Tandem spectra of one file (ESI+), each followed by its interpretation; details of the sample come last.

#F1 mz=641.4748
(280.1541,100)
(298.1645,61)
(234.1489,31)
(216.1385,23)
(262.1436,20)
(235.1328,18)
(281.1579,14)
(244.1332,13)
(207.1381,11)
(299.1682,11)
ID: Best ion formula, uncertain: C35H65N2O8+. Retention time: 5.9 min.
Assigned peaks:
  m/z 298.1645 C15H24NO5+
  m/z 280.1541 C15H22NO4+
  m/z 262.1436 C15H20NO3+
  m/z 244.1332 C15H18NO2+
  m/z 235.1328 C14H19O3+
  m/z 234.1489 C14H20NO2+
  m/z 216.1385 C14H18NO+
  m/z 207.1381 C13H19O2+

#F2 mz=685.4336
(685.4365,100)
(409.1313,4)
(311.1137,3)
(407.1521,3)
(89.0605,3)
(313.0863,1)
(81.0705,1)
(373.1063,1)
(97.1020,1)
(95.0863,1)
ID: Best ion formula, uncertain: C42H63NaO4P+. This ion alone may not settle the call. Retention time: 5.9 min.

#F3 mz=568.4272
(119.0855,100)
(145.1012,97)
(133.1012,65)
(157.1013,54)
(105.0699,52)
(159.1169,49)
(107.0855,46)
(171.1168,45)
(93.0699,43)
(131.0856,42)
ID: Formula candidates: C38H54N3O+, score 0.12. Low-mass fragments fit 171.1168 C13H15+, 159.1169 C12H15+, 157.1013 C12H13+, 145.1012 C11H13+, 133.1012 C10H13+, 131.0856 C10H11+, 119.0855 C9H11+, 107.0855 C8H11+, 105.0699 C8H9+, 93.0699 C7H9+. Retention time: 6.0 min.

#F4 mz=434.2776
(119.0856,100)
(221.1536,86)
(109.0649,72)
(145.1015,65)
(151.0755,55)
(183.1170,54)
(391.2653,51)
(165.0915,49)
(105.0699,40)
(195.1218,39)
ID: Low-mass fragments fit 165.0915 C10H13O2+, 145.1015 C11H13+, 119.0856 C9H11+, 109.0649 C7H9O+, 105.0699 C8H9+. Retention time: 5.8 min.

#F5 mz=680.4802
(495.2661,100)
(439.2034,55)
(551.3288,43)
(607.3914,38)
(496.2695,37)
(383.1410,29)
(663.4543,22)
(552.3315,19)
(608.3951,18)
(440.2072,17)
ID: [M+NH4]+ of C42H63O4P, probably Tris(2,4-di-tert-butylphenyl)phosphate, CC(C)(C)c1ccc(OP(=O)(Oc2ccc(C(C)(C)C)cc2C(C)(C)C)Oc2ccc(C(C)(C)C)cc2C(C)(C)C)c(C(C)(C)C)c1. Class: Organic phosphoric acids and derivatives. Retention time: 5.8 min.
Structure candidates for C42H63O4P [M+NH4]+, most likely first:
  Tris(2,4-di-tert-butylphenyl)phosphate, CC(C)(C)c1ccc(OP(=O)(Oc2ccc(C(C)(C)C)cc2C(C)(C)C)Oc2ccc(C(C)(C)C)cc2C(C)(C)C)c(C(C)(C)C)c1, p=86%
  none of these, p=14%
Assigned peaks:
  m/z 663.4543 C42H64O4P+
  m/z 607.3914 C38H56O4P+
  m/z 551.3288 C34H48O4P+
  m/z 495.2661 C30H40O4P+
  m/z 439.2034 C26H32O4P+
  m/z 383.1410 C22H24O4P+

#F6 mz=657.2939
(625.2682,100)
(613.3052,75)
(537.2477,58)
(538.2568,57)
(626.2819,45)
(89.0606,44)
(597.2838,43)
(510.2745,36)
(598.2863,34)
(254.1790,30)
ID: Best ion formula, uncertain: C36H41N4O8+. A better scan would help confirm this. Retention time: 5.8 min.
Structure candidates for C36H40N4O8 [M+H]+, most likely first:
  Cc1c2[nH]c(c1CCC(=O)O)C=c1[nH]c(c(CCC(=O)O)c1C)=Cc1[nH]c(c(CCC(=O)O)c1C)C=c1[nH]c(c(CCC(=O)O)c1C)=C2, p=27%
  COC(=O)Cc1c(CC(=O)OC)c2cc3nc(cc4[nH]c(cc5nc(cc1[nH]2)C(C)(C)C=5)c(CC(=O)OC)c4CC(=O)OC)C(C)(C)C=3, p=8%
  Cc1c2[nH]c(c1CCC(=O)O)C=c1[nH]c(c(CCC(=O)O)c1C)=Cc1[nH]c(c(C)c1CCC(=O)O)C=c1[nH]c(c(CCC(=O)O)c1C)=C2, p=3%
  none of these, p=62%
Assigned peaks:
  m/z 625.2682 C35H37N4O7+
  m/z 613.3052 C35H41N4O6+
  m/z 597.2838 C35H39N3O6+•
  m/z 510.2745 C32H36N3O3+
  m/z 254.1790 C17H22N2+•

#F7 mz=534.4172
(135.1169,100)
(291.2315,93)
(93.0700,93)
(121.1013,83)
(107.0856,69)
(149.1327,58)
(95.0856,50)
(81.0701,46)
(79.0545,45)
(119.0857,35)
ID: Best ion formula, uncertain: C32H56NO5+. Retention time: 5.9 min.
Assigned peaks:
  m/z 291.2315 C19H31O2+
  m/z 149.1327 C11H17+
  m/z 135.1169 C10H15+
  m/z 121.1013 C9H13+
  m/z 119.0857 C9H11+
  m/z 107.0856 C8H11+
  m/z 95.0856 C7H11+
  m/z 93.0700 C7H9+
  m/z 81.0701 C6H9+
  m/z 79.0545 C6H7+

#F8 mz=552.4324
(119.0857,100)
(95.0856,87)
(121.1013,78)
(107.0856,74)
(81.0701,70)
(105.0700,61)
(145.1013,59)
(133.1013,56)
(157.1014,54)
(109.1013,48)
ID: Low-mass fragments fit 157.1014 C12H13+, 145.1013 C11H13+, 133.1013 C10H13+, 121.1013 C9H13+, 119.0857 C9H11+, 109.1013 C8H13+, 107.0856 C8H11+, 105.0700 C8H9+, 95.0856 C7H11+, 81.0701 C6H9+. Retention time: 5.8 min.

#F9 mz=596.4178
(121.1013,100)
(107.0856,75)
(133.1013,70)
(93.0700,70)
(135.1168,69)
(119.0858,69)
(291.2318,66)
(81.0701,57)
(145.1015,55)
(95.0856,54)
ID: Formula candidates: C33H58NO8+, score 0.28. Low-mass fragments fit 145.1015 C11H13+, 135.1168 C10H15+, 133.1013 C10H13+, 121.1013 C9H13+, 119.0858 C9H11+, 107.0856 C8H11+, 95.0856 C7H11+, 93.0700 C7H9+, 81.0701 C6H9+. Retention time: 5.7 min.

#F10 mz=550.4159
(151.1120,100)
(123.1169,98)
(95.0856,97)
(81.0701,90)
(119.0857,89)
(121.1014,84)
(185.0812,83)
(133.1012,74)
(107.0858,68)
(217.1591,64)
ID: Low-mass fragments fit 151.1120 C10H15O+, 133.1012 C10H13+, 123.1169 C9H15+, 121.1014 C9H13+, 119.0857 C9H11+, 107.0858 C8H11+, 95.0856 C7H11+, 81.0701 C6H9+. Retention time: 5.8 min.

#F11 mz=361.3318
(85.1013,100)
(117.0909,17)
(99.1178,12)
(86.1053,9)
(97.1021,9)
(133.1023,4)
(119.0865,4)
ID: Ion C21H45O4+, likely [M+H]+ of C21H44O4; structure open. A better scan would help confirm this. Retention time: 5.9 min.
Structure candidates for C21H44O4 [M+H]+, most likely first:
  1-[1-(1-dodecoxypropan-2-yloxy)propan-2-yloxy]propan-2-ol, CCCCCCCCCCCCOCC(C)OCC(C)OCC(C)O, p=9%
  2-[2-(2-pentadecoxyethoxy)ethoxy]ethanol, CCCCCCCCCCCCCCCOCCOCCOCCO, p=5%
  2-[2-(2-dodecoxypropoxy)propoxy]propan-1-ol, CCCCCCCCCCCCOC(C)COC(C)COC(C)CO, p=3%
  none of these, p=83%
Assigned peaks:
  m/z 119.0865 C9H11+
  m/z 117.0909 C6H13O2+
  m/z 99.1178 C7H15+
  m/z 97.1021 C7H13+
  m/z 85.1013 C6H13+

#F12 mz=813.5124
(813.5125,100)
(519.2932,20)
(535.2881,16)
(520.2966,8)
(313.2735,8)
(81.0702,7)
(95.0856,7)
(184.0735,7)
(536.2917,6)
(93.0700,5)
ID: Low-mass fragments fit 95.0856 C7H11+, 93.0700 C7H9+, 81.0702 C6H9+. Retention time: 5.8 min.

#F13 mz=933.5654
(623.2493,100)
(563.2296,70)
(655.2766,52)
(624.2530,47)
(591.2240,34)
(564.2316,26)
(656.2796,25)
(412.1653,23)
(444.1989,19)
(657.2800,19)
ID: No annotation. Retention time: 6.0 min.

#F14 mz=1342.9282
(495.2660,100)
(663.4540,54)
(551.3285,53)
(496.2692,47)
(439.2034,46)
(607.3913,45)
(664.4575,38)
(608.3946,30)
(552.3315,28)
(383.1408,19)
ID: Best ion formula, uncertain: C84H130NO8P2+. This ion alone may not settle the call. Some main peaks are unassigned, so the spectrum may be mixed. Retention time: 5.9 min.

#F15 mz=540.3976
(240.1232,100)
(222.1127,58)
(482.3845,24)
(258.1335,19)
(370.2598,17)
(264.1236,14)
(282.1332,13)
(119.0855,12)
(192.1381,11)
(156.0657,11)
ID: Low-mass fragments fit 156.0657 C7H10NO3+, 119.0855 C9H11+. Retention time: 5.9 min.

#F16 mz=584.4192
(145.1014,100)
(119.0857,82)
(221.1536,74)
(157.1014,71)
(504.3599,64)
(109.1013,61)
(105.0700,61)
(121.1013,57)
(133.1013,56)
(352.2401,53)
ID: Low-mass fragments fit 157.1014 C12H13+, 145.1014 C11H13+, 133.1013 C10H13+, 121.1013 C9H13+, 119.0857 C9H11+, 109.1013 C8H13+, 105.0700 C8H9+. Retention time: 5.9 min.

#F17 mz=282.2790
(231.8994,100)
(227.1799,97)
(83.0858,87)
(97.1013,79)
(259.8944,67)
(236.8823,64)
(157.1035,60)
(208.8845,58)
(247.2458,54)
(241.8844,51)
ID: The ion is C18H36NO+. Retention time: 5.7 min.

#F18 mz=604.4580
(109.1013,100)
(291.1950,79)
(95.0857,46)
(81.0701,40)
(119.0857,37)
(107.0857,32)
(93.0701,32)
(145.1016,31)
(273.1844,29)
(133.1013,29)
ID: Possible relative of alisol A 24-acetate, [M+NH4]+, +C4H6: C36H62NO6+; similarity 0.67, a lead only. Low-mass fragments fit 145.1016 C11H13+, 133.1013 C10H13+, 119.0857 C9H11+, 109.1013 C8H13+, 107.0857 C8H11+, 95.0857 C7H11+, 93.0701 C7H9+, 81.0701 C6H9+. Retention time: 5.8 min.

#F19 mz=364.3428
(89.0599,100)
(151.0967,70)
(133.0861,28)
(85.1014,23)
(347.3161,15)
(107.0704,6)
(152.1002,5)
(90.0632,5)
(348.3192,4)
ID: Tentatively 2-[2-(2-tetradecoxyethoxy)ethoxy]ethanol, CCCCCCCCCCCCCCOCCOCCOCCO or a related isomer (C20H42O4, [M+NH4]+). Class: Organooxygen compounds. Retention time: 5.7 min.
Structure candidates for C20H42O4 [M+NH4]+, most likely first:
  2-[2-(2-tetradecoxyethoxy)ethoxy]ethanol, CCCCCCCCCCCCCCOCCOCCOCCO, p=60%
  none of these, p=40%
Assigned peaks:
  m/z 347.3161 C20H43O4+
  m/z 151.0967 C6H15O4+
  m/z 107.0704 C4H11O3+
  m/z 85.1014 C6H13+

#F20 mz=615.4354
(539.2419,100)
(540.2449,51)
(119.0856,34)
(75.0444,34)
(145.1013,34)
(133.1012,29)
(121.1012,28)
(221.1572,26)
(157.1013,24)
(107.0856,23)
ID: Low-mass fragments fit 157.1013 C12H13+, 145.1013 C11H13+, 133.1012 C10H13+, 121.1012 C9H13+, 119.0856 C9H11+, 107.0856 C8H11+, 75.0444 C3H7O2+. Retention time: 5.7 min.

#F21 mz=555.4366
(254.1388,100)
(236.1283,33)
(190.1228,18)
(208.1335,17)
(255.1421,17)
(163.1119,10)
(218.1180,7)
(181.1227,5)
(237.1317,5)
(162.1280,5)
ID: Best ion formula, uncertain: C31H59N2O6+. Retention time: 5.9 min.
Assigned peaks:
  m/z 254.1388 C13H20NO4+
  m/z 236.1283 C13H18NO3+
  m/z 218.1180 C13H16NO2+
  m/z 208.1335 C12H18NO2+
  m/z 190.1228 C12H16NO+
  m/z 181.1227 C11H17O2+
  m/z 163.1119 C11H15O+
  m/z 162.1280 C11H16N+

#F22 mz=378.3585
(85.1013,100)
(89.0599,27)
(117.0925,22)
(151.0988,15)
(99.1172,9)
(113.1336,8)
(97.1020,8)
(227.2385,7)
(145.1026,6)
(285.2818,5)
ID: Tentatively 1-[1-(1-dodecoxypropan-2-yloxy)propan-2-yloxy]propan-2-ol, CCCCCCCCCCCCOCC(C)OCC(C)OCC(C)O or a related isomer (C21H44O4, [M+NH4]+). Class: Organooxygen compounds. Retention time: 5.9 min.
Structure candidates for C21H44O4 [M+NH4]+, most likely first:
  1-[1-(1-dodecoxypropan-2-yloxy)propan-2-yloxy]propan-2-ol, CCCCCCCCCCCCOCC(C)OCC(C)OCC(C)O, p=54%
  2-[2-(2-pentadecoxyethoxy)ethoxy]ethanol, CCCCCCCCCCCCCCCOCCOCCOCCO, p=5%
  2-[2-(2-dodecoxypropoxy)propoxy]propan-1-ol, CCCCCCCCCCCCOC(C)COC(C)COC(C)CO, p=3%
  none of these, p=38%
Assigned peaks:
  m/z 113.1336 C8H17+
  m/z 99.1172 C7H15+
  m/z 97.1020 C7H13+
  m/z 85.1013 C6H13+

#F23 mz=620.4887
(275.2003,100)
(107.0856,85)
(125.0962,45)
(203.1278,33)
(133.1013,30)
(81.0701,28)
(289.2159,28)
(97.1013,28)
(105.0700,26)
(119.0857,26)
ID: Best ion formula, uncertain: C37H66NO6+. Retention time: 5.9 min.
Assigned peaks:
  m/z 289.2159 C19H29O2+
  m/z 275.2003 C18H27O2+
  m/z 203.1278 C10H19O4+
  m/z 133.1013 C10H13+
  m/z 125.0962 C8H13O+
  m/z 119.0857 C9H11+
  m/z 107.0856 C8H11+
  m/z 105.0700 C8H9+
  m/z 97.1013 C7H13+
  m/z 81.0701 C6H9+

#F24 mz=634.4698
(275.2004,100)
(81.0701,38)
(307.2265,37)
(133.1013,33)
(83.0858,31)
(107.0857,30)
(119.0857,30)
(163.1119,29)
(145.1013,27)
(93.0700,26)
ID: Best ion formula, uncertain: C37H64NO7+. Retention time: 5.8 min.
Assigned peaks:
  m/z 307.2265 C19H31O3+
  m/z 275.2004 C18H27O2+
  m/z 163.1119 C11H15O+
  m/z 145.1013 C11H13+
  m/z 133.1013 C10H13+
  m/z 119.0857 C9H11+
  m/z 107.0857 C8H11+
  m/z 93.0700 C7H9+
  m/z 83.0858 C6H11+
  m/z 81.0701 C6H9+

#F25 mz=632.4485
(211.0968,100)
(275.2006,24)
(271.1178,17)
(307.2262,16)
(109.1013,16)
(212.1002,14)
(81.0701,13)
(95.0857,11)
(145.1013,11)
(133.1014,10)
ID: Low-mass fragments fit 145.1013 C11H13+, 133.1014 C10H13+, 109.1013 C8H13+, 95.0857 C7H11+, 81.0701 C6H9+. Retention time: 5.8 min.

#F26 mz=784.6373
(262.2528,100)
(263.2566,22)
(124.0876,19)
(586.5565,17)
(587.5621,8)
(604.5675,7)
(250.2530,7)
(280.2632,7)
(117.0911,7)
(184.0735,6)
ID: Low-mass fragments fit 117.0911 C6H13O2+. Retention time: 5.9 min.

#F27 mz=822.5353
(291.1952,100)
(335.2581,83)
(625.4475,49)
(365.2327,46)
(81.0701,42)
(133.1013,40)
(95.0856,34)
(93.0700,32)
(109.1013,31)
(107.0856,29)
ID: Best ion formula, uncertain: C45H76NO12+. Retention time: 5.7 min.
Assigned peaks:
  m/z 625.4475 C39H61O6+
  m/z 365.2327 C21H33O5+
  m/z 335.2581 C21H35O3+
  m/z 291.1952 C18H27O3+
  m/z 133.1013 C10H13+
  m/z 109.1013 C8H13+
  m/z 107.0856 C8H11+
  m/z 95.0856 C7H11+
  m/z 93.0700 C7H9+
  m/z 81.0701 C6H9+

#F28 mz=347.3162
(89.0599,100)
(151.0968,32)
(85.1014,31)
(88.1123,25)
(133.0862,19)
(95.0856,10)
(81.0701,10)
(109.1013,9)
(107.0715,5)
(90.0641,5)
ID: [M+H]+ of C20H42O4; probably 2-[2-(2-tetradecoxyethoxy)ethoxy]ethanol, CCCCCCCCCCCCCCOCCOCCOCCO or a near isomer. Class: Organooxygen compounds. Retention time: 5.7 min.
Structure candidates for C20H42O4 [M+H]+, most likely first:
  2-[2-(2-tetradecoxyethoxy)ethoxy]ethanol, CCCCCCCCCCCCCCOCCOCCOCCO, p=70%
  none of these, p=30%
Assigned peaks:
  m/z 151.0968 C6H15O4+
  m/z 109.1013 C8H13+
  m/z 95.0856 C7H11+
  m/z 85.1014 C6H13+
  m/z 81.0701 C6H9+

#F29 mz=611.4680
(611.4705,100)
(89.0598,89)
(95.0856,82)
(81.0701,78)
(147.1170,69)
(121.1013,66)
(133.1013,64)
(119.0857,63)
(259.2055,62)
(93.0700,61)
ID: The ion is C39H63O5+. A better scan would help confirm this. Retention time: 5.8 min.
Assigned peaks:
  m/z 611.4705 precursor
  m/z 259.2055 C18H27O+
  m/z 147.1170 C11H15+
  m/z 133.1013 C10H13+
  m/z 121.1013 C9H13+
  m/z 119.0857 C9H11+
  m/z 95.0856 C7H11+
  m/z 93.0700 C7H9+
  m/z 81.0701 C6H9+

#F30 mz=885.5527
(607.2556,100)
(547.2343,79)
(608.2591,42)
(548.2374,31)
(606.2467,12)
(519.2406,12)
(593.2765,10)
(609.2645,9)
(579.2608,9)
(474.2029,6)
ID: Ion C55H73N4O6+, likely [M+H]+ of C55H72N4O6; structure open. Class: Tetrapyrroles and derivatives. Retention time: 5.7 min.
Structure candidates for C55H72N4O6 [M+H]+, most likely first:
  C=CC1=C(C)C2=NC1=CC1=NC(=C(CC)C1=CO)C=c1[nH]c3c(c1C)C(=O)C(C(=O)OC)C=3C1=NC(=C2)C(C)C1CCC(=O)OCC=C(C)CCCC(C)CCCC(C)CCCC(C)C, p=30%
  C=CC1=C(C)C2=NC1=CC1=NC(=CC3=NC4=C(C5=NC(=C2)C(C)C5CCC(=O)OCC=C(C)CCCC(C)CCCC(C)CCCC(C)C)C(O)(C(=O)OC)C(=O)C4=C3C)C(CC)=C1C, p=7%
  C=CC1=C2C=C3N=C(C=c4[nH]c5c(c4C)C(=O)C(C(=O)OC)C=5C4=NC(=CC(=N2)C1=CO)C(C)C4CCC(=O)OCC=C(C)CCCC(C)CCCC(C)CCCC(C)C)C(CC)=C3C, p=4%
  none of these, p=59%
Assigned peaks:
  m/z 607.2556 C35H35N4O6+
  m/z 606.2467 C35H34N4O6+•
  m/z 593.2765 C35H37N4O5+
  m/z 579.2608 C34H35N4O5+
  m/z 547.2343 C33H31N4O4+
  m/z 519.2406 C32H31N4O3+
  m/z 474.2029 C27H28N3O5+

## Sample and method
Source: Zea mays with Bacillus subtilis
Acquired on: Q-Exactive
Preparation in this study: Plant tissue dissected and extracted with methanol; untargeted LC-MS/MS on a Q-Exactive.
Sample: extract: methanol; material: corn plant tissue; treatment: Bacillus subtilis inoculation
Project: Corn-Bacillus Interaction V
Repository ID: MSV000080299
